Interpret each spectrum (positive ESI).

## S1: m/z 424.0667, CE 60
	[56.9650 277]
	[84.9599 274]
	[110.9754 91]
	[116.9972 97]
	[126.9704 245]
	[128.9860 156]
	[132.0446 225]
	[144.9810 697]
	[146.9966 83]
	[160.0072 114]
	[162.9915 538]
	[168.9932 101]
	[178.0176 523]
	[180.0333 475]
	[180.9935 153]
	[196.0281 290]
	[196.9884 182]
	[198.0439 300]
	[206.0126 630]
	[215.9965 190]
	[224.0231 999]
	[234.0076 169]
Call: Likely metal adduct ion.

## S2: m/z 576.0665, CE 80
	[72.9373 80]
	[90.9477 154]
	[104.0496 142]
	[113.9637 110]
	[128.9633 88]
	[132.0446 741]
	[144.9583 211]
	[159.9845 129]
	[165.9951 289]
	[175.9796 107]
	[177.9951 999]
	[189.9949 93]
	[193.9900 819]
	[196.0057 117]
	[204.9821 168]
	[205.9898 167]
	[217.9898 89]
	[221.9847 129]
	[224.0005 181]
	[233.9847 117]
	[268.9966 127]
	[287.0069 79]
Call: Small ions: 104.0496 C7H6N+.

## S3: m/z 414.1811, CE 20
	[122.0715 58] C6H8N3+
	[238.1075 27] C12H16NO4+
	[265.1212 12]
	[275.1059 10] C11H19N2O4S+
	[281.0446 8]
	[283.0371 5]
	[285.1382 29] C12H21N4O2S+
	[299.0094 22]
	[326.1646 7] C14H24N5O2S+
	[386.1853 7] C16H28N5O4S+
	[396.1706 11] C17H26N5O4S+
	[414.1807 999] precursor
Call: Best ion formula, uncertain: C17H28N5O5S+.
Structure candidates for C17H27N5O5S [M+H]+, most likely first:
- COCCCN1C(=O)C2CC(NC(=O)c3cc(C)n(C)n3)CN2CCS1(=O)=O: 15%
- other: 85%

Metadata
Study organism: Homo sapiens
Title: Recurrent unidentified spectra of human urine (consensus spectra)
